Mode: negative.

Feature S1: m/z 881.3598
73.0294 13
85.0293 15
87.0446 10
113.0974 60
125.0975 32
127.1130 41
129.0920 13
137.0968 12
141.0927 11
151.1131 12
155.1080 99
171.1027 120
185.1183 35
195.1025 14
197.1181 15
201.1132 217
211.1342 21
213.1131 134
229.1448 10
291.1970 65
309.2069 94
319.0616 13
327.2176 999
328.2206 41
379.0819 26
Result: By mass alone: 171.1027 C9H15O3-, 155.1080 C9H15O2-, 113.0974 C7H13O-. Formula: undetermined. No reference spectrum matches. CE 27.5.

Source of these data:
Source given for the study: Rostellularia procumbens
Acquired on: Q Exactive
Study: Reference metabolome of Rostellularia procumbens, several tissues, redundant spectra removed
